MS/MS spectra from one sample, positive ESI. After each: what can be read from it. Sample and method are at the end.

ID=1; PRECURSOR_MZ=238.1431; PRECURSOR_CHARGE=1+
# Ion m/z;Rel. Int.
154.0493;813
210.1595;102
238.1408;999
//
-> Low-mass fragments fit 154.0493 C7H8NO3+. Formula candidates: C13H20NO3+ (53% of fragment height). It comes off at 345 s.

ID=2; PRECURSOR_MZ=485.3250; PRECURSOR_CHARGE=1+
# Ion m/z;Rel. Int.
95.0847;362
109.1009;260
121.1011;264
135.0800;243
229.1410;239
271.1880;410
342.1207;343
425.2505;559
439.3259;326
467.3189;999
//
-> Fragments: 121.1011 C9H13+, 95.0847 C7H11+. The ion is C30H45O5+. Estimated probability 0.95. It comes off at 530 s.

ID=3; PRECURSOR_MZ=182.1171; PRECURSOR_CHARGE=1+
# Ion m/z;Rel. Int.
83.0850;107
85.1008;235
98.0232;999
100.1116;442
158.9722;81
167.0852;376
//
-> Peaks explained: 100.1116 C6H14N+, 98.0232 C4H4NO2+, 85.1008 C6H13+, 83.0850 C6H11+. Likely formula C10H15NO2 ([M+H]+, ion C10H16NO2+). Estimated probability 0.71. It comes off at 513 s.

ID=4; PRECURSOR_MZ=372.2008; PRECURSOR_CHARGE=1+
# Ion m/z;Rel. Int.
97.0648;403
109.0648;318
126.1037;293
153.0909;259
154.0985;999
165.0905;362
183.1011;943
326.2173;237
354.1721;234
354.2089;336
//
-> Formula candidates: C18H30NO7+ (68% of fragment height). If C18H30NO7+: assigned ions: 183.1011 C10H15O3+, 165.0905 C10H13O2+, 97.0648 C6H9O+. It comes off at 454 s.

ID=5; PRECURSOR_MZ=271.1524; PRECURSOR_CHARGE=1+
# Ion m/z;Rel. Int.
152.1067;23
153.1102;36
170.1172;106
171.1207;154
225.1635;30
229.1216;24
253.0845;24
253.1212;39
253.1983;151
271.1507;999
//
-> Low-mass fragments fit 152.1067 C9H14NO+. It comes off at 395 s.

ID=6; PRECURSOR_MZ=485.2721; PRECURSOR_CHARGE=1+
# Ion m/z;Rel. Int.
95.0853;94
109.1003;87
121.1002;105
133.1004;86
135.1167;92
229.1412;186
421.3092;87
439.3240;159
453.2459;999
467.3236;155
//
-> Precursor loses CH4O to 453.2459. Low-mass fragments fit 135.1167 C10H15+, 133.1004 C10H13+, 121.1002 C9H13+, 109.1003 C8H13+, 95.0853 C7H11+. It comes off at 502 s.

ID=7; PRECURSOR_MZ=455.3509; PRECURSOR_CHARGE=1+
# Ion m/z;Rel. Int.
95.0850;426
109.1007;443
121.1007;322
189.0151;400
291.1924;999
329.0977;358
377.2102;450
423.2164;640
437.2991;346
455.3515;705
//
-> Peaks explained: 109.1007 C8H13+, 95.0850 C7H11+. Likely formula C30H46O3 ([M+H]+, ion C30H47O3+). Estimated probability 0.81. It comes off at 537 s.

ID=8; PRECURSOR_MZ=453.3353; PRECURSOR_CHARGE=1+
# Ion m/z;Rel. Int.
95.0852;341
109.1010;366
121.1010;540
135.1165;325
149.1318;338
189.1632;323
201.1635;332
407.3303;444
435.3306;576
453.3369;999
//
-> Precursor loses CH2O2 to 407.3303. The ion is C30H45O3+. Estimated probability 0.99. It comes off at 516 s.

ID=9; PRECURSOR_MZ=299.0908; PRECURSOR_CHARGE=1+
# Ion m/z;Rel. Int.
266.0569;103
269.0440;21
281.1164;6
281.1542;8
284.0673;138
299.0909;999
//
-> [M+H]+ of C17H14O5; probably 5-hydroxy-6,7-dimethoxyflavone, COc1cc2oc(-c3ccccc3)cc(=O)c2c(O)c1OC or a near isomer. Estimated probability 0.72. It comes off at 405 s.
Candidates for C17H14O5 [M+H]+, with the chance of each: 5-hydroxy-6,7-dimethoxyflavone, COc1cc2oc(-c3ccccc3)cc(=O)c2c(O)c1OC, p=0.27; something else, p=0.73

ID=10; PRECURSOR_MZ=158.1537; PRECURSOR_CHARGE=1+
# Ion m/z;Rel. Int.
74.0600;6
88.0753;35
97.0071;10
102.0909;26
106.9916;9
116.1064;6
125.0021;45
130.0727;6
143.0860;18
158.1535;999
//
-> Precursor loses C3H6 to 116.1064, C4H8 to 102.0909. Likely formula C9H19NO ([M+H]+, ion C9H20NO+). It comes off at 421 s.

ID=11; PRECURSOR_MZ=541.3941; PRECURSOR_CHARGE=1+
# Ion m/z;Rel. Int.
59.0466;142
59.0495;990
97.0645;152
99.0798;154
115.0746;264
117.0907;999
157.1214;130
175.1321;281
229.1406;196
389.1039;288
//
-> Peaks explained: 175.1321 C9H19O3+, 117.0907 C6H13O2+, 115.0746 C6H11O2+, 99.0798 C6H11O+, 97.0645 C6H9O+, 59.0495 C3H7O+. Tentatively PPG (9), CC(O)COC(C)COC(C)COC(C)COC(C)COC(C)COC(C)COC(C)COC(C)CO or a related isomer (C27H56O10, [M+H]+). Estimated probability 0.64. It comes off at 473 s.
Candidates for C27H56O10 [M+H]+, with the chance of each: PPG (9), CC(O)COC(C)COC(C)COC(C)COC(C)COC(C)COC(C)COC(C)COC(C)CO, p=0.45; something else, p=0.55

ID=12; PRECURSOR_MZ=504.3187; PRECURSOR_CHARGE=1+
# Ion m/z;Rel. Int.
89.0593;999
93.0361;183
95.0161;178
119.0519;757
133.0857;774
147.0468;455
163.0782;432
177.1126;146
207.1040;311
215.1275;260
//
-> Low-mass fragments fit 133.0857 C6H13O3+, 89.0593 C4H9O2+. Commonly read as 133.0857 (polyethylene glycol unit), 89.0593 (polyethylene glycol unit), though other structures fit. It comes off at 325 s.

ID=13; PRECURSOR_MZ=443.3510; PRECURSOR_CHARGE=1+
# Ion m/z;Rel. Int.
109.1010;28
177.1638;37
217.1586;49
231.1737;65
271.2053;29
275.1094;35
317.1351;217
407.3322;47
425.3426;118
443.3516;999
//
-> Fragment formulas: 231.1737 C16H23O+, 217.1586 C15H21O+, 177.1638 C13H21+. Likely formula C29H46O3 ([M+H]+, ion C29H47O3+). It comes off at 579 s.

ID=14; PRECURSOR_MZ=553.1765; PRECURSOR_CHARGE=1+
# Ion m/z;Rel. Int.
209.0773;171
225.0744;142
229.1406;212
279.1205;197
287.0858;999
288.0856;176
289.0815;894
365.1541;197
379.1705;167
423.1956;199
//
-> Unknown. It comes off at 462 s.

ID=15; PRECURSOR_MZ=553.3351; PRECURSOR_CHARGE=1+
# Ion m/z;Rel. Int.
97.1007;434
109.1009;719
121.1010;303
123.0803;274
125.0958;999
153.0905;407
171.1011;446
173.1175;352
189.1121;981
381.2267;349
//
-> Main product ions: 189.1121 C9H17O4+, 125.0958 C8H13O+. Ion formula probably C30H49O9+. Estimated probability 0.53. It comes off at 581 s.

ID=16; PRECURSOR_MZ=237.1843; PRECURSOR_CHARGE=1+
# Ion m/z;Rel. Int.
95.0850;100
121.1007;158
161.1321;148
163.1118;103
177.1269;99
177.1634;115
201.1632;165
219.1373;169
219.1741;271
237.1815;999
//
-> Precursor loses H2O to 219.1741, 2 H2O to 201.1632, C2H4O2 to 177.1634. Main product ions: 219.1741 C15H23O+, 201.1632 C15H21+, 177.1634 C13H21+, 163.1118 C11H15O+, 161.1321 C12H17+, 121.1007 C9H13+. Likely formula C15H24O2 ([M+H]+, ion C15H25O2+). Estimated probability 0.85. It comes off at 511 s.

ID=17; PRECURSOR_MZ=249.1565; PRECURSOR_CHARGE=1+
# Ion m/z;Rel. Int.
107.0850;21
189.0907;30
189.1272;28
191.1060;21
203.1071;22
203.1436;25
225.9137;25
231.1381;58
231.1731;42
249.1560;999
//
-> The ion is C12H22N2NaO2+. This ion alone may not settle the call. It comes off at 867 s.

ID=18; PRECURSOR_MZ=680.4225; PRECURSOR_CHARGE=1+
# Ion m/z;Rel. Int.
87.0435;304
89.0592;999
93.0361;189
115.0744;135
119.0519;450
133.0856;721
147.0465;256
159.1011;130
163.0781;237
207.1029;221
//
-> Low-mass fragments fit 159.1011 C8H15O3+, 133.0856 C6H13O3+, 89.0592 C4H9O2+, 87.0435 C4H7O2+. Commonly read as 133.0856 (polyethylene glycol unit), 89.0592 (polyethylene glycol unit), though other structures fit. It comes off at 350 s.

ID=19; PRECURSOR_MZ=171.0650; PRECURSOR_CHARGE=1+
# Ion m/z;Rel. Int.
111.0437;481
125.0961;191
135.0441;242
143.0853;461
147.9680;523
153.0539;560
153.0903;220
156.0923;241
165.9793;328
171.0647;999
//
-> Precursor loses H2O to 153.0539, 2 H2O to 135.0441, C2H4O2 to 111.0437. Ion formula probably C8H11O4+. This ion alone may not settle the call. It comes off at 947 s.

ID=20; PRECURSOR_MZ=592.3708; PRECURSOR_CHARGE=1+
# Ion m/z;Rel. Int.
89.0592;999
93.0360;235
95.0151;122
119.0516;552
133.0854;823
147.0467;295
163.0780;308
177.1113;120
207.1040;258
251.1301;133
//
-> Low-mass fragments fit 133.0854 C6H13O3+, 89.0592 C4H9O2+. Commonly read as 133.0854 (polyethylene glycol unit), 89.0592 (polyethylene glycol unit), though other structures fit. It comes off at 337 s.

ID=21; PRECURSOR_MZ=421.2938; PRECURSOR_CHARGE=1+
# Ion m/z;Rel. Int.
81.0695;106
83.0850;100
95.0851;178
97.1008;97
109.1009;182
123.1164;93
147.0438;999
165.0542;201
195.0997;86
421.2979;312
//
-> Fragments: 165.0542 C9H9O3+, 147.0438 C9H7O2+, 109.1009 C8H13+, 95.0851 C7H11+, 83.0850 C6H11+, 81.0695 C6H9+. Ion formula probably C25H41O5+. Estimated probability 0.70. It comes off at 537 s.

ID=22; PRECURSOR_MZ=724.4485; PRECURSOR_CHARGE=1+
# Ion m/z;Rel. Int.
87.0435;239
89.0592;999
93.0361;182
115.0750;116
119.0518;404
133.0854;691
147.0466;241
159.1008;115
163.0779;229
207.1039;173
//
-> Low-mass fragments fit 159.1008 C8H15O3+, 133.0854 C6H13O3+, 115.0750 C6H11O2+, 89.0592 C4H9O2+, 87.0435 C4H7O2+. Commonly read as 133.0854 (polyethylene glycol unit), 89.0592 (polyethylene glycol unit), though other structures fit. It comes off at 353 s.

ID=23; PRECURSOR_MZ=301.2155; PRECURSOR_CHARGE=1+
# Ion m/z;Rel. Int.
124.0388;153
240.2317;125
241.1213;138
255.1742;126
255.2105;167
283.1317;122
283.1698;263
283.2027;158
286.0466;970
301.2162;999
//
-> Precursor loses CH2O2 to 255.2105, C2H6O to 255.1742. Main product ions: 255.2105 C19H27+, 255.1742 C18H23O+. Ion formula probably C20H29O2+. It comes off at 485 s.

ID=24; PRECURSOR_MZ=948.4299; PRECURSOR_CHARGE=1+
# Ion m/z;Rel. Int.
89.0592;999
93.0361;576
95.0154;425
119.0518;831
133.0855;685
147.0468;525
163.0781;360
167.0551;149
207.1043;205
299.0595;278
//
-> Low-mass fragments fit 133.0855 C6H13O3+, 89.0592 C4H9O2+. Commonly read as 133.0855 (polyethylene glycol unit), 89.0592 (polyethylene glycol unit), though other structures fit. It comes off at 655 s.

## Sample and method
Source given for the study: environmental samples
Mass spectrometer: LTQ Orbitrap Elite
Study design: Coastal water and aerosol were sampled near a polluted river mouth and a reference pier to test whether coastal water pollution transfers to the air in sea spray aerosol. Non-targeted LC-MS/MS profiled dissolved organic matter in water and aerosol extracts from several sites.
Run details: setting: coastal air; latitude and longitude as deposited: 32.63 N, 117.14 W; material: aerosol; method: LC-MS/MS positive mode, LTQ Orbitrap Elite
Dataset: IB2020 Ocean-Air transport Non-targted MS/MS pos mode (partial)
